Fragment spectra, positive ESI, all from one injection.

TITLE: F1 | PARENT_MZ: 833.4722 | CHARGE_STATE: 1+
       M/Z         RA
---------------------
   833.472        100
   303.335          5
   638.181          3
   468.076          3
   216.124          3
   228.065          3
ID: Ion formula probably C36H74NaO19+. Another ion of the same compound would help confirm this. Observed at 273 s.

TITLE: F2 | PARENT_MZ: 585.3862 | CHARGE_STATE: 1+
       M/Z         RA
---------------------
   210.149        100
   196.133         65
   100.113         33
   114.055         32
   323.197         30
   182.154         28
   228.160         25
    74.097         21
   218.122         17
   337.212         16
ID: C29H53N4O8+; most likely C29H52N4O8 as [M+H]+. No structure assigned. Observed at 275 s.

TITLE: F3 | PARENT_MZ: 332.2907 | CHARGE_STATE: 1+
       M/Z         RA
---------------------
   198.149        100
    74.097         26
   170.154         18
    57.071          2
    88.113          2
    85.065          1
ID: By mass alone: 170.154 C10H20NO+, 74.097 C4H12N+. Observed at 278 s.

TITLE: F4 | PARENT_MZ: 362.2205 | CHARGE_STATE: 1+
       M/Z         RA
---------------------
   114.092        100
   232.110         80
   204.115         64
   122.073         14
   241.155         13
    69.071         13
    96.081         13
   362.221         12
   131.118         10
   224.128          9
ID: By mass alone: 114.092 C6H12NO+, 96.081 C6H10N+, 69.071 C5H9+. Observed at 281 s.

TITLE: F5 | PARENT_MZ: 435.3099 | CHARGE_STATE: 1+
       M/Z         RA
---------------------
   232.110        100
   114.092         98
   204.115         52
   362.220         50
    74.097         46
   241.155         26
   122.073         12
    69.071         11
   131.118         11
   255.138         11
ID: By mass alone: 114.092 C6H12NO+, 74.097 C4H12N+. Observed at 281 s.

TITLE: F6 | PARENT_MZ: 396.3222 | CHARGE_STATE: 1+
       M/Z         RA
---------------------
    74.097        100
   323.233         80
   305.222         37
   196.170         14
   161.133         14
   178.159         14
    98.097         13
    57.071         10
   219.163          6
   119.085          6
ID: By mass alone: 161.133 C12H17+, 98.097 C6H12N+, 74.097 C4H12N+. Observed at 284 s.

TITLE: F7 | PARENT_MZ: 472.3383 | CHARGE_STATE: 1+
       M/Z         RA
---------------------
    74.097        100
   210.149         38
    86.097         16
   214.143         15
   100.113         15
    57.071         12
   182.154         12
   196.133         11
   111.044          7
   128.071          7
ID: C24H46N3O6+; most likely C24H45N3O6 as [M+H]+. No structure assigned. Observed at 286 s.

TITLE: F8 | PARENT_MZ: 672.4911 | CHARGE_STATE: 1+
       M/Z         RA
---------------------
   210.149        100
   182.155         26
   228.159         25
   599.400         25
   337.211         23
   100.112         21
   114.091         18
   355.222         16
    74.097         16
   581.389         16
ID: By mass alone: 114.091 C6H12NO+, 100.112 C6H14N+, 74.097 C4H12N+. Observed at 288 s.

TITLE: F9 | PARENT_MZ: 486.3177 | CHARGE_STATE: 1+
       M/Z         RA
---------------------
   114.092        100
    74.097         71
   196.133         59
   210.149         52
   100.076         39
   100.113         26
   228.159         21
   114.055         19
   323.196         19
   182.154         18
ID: Tentatively O=C(O)CCCCCNC(=O)CCCCCNC(=O)CCCCCNC(=O)CCCCC(=O)O or a related isomer (C24H43N3O7, [M+H]+). Observed at 289 s.
Structure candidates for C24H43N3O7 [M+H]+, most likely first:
- O=C(O)CCCCCNC(=O)CCCCCNC(=O)CCCCCNC(=O)CCCCC(=O)O: 0.14
- other: 0.86

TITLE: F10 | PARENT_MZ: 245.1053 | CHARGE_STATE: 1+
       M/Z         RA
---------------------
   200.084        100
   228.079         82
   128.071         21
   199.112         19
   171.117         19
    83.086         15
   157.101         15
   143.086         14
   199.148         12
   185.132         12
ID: Precursor loses NH3 to 228.079, CH3NO to 200.084. By mass alone: 171.117 C13H15+, 128.071 C6H10NO2+, 83.086 C6H11+. Ranked ion formulas (unconfirmed): C11H18ClN2O2+ (43% of fragment height); C10H18N2O3P+ (49% of fragment height). Observed at 289 s.

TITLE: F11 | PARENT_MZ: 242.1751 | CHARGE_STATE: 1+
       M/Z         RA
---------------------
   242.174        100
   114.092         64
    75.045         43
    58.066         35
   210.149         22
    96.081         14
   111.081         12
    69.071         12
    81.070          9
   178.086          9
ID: Precursor loses CH4O to 210.149. By mass alone: 114.092 C6H12NO+, 96.081 C6H10N+, 75.045 C3H7O2+. Observed at 295 s.

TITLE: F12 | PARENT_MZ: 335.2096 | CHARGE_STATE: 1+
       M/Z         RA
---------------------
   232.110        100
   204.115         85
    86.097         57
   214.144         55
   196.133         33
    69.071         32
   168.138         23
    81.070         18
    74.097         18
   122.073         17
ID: Reads as calcium adduct ion (CaC13H33N3O4+). Observed at 297 s.

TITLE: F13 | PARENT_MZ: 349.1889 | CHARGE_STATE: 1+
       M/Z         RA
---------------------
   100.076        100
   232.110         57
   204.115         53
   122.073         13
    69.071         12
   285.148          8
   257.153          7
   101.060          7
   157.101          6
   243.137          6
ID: Reads as calcium adduct ion (CaC13H31N3O5+). Observed at 300 s.

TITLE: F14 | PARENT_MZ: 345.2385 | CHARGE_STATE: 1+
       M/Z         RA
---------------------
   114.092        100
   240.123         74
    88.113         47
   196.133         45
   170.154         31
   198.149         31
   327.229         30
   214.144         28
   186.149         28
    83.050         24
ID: Precursor loses H2O to 327.229. Ion formula probably C17H33N2O5+. Observed at 303 s.

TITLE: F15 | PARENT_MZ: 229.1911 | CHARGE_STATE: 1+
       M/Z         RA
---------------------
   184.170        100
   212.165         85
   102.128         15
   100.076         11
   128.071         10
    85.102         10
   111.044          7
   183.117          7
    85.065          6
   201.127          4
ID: Precursor loses NH3 to 212.165, CH3NO to 184.170. Tentatively N'-hexylhexanediamide, CCCCCCNC(=O)CCCCC(N)=O or a related isomer (C12H24N2O2, [M+H]+). Observed at 306 s.
Structure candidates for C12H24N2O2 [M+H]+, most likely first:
- N'-hexylhexanediamide, CCCCCCNC(=O)CCCCC(N)=O: 0.37
- other: 0.63

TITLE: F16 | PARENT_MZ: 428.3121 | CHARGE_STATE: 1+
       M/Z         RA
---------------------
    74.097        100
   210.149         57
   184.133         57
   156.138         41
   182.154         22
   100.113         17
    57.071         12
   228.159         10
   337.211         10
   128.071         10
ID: C22H42N3O5+; most likely C22H41N3O5 as [M+H]+. No structure assigned. A better scan would help confirm this. Observed at 306 s.
Structure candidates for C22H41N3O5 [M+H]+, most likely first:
- CCC(=O)NCCCCCC(=O)NCCCCCC(=O)NCCCCCC(=O)OC (in silico): 0.15
- other: 0.85

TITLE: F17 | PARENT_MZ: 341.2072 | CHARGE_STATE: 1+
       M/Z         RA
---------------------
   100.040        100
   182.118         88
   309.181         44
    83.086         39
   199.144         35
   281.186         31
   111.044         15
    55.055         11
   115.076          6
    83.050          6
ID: Precursor loses CH4O to 309.181, C2H4O2 to 281.186. C17H29N2O5+; most likely C17H28N2O5 as [M+H]+. No structure assigned. Observed at 307 s.

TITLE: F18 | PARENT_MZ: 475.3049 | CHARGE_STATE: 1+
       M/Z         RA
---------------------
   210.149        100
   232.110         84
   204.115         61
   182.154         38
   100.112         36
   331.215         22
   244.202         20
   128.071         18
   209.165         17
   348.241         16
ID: By mass alone: 128.071 C6H10NO2+, 100.112 C6H14N+. Ranked ion formulas (unconfirmed): C27H40N4NaO2+ (78% of fragment height). Observed at 315 s.

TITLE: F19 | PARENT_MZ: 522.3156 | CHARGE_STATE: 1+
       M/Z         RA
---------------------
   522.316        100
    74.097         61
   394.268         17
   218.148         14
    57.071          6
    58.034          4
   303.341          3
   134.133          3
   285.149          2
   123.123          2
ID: C25H45N3NaO7+; most likely C25H45N3O7 as [M+Na]+. No structure assigned. Another ion of the same compound would help confirm this. Observed at 315 s.

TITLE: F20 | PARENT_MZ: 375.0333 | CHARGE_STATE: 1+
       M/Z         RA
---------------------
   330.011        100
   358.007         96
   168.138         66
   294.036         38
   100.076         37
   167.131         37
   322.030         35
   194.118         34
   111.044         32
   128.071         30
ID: Precursor loses NH3 to 358.007. By mass alone: 168.138 C10H18NO+, 111.044 C6H7O2+, 100.076 C5H10NO+. Observed at 316 s.

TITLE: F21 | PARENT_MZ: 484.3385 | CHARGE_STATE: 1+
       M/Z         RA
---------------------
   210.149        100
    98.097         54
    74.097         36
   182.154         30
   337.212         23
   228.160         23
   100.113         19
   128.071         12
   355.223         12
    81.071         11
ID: Ion formula probably C25H46N3O6+. Observed at 319 s.

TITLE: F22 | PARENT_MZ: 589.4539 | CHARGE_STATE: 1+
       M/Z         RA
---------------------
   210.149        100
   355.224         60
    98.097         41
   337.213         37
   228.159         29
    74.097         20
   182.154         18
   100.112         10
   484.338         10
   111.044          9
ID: By mass alone: 111.044 C6H7O2+, 100.112 C6H14N+, 98.097 C6H12N+. Observed at 320 s.

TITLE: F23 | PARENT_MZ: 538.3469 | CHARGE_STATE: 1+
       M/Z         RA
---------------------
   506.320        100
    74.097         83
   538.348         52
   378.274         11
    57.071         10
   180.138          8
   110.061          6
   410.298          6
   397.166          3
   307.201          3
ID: By mass alone: 110.061 C6H8NO+, 74.097 C4H12N+. Observed at 320 s.

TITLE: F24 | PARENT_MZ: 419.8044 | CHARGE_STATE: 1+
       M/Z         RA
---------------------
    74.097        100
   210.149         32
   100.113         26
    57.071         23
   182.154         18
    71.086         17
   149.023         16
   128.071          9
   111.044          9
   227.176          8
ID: By mass alone: 100.113 C6H14N+, 74.097 C4H12N+, 71.086 C5H11+. Observed at 330 s.

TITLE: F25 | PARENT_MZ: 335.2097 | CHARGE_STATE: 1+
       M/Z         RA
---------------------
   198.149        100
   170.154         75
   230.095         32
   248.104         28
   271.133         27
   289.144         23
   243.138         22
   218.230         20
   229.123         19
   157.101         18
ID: By mass alone: 170.154 C10H20NO+. Observed at 330 s.

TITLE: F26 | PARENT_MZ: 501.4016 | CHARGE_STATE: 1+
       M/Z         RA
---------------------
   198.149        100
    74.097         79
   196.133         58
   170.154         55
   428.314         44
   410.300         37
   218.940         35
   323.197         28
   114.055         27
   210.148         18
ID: By mass alone: 170.154 C10H20NO+, 114.055 C5H8NO2+, 74.097 C4H12N+. Observed at 333 s.

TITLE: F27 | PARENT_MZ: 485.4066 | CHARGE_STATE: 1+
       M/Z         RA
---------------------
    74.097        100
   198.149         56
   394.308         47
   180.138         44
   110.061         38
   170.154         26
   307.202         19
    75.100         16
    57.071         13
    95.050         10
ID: By mass alone: 110.061 C6H8NO+, 95.050 C6H7O+, 74.097 C4H12N+. Ranked ion formulas (unconfirmed): C26H53N4O4+ (63% of fragment height). Observed at 337 s.

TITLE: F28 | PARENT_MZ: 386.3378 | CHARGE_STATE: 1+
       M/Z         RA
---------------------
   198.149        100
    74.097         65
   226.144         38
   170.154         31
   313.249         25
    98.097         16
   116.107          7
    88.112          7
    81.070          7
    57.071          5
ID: By mass alone: 170.154 C10H20NO+, 98.097 C6H12N+, 74.097 C4H12N+. Observed at 343 s.

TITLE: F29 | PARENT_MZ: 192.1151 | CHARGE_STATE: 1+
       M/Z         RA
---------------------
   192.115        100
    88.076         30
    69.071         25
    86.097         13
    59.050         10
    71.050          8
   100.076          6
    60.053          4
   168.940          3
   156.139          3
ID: C9H19ClNO+; most likely C9H18ClNO as [M+H]+. No structure assigned. Observed at 356 s.
Structure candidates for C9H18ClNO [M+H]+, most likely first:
- N-(5-chloropentyl)butanamide, CCCC(=O)NCCCCCCl (in silico): 0.12
- other: 0.88

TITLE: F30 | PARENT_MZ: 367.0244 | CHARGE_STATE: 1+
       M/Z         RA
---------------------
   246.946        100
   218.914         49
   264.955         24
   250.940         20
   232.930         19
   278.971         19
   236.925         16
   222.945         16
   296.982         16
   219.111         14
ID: Unknown. Observed at 358 s.

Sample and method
Source given for the study: environmental samples
MS platform: Q Exactive
Method: LC-MS/MS positive mode, Q Exactive
Setting: shipboard incubation experiment
Material: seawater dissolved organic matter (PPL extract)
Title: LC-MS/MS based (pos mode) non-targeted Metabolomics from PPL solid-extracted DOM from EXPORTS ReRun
Tags: dom, EXPORTS, Marine Metabolomics
MassIVE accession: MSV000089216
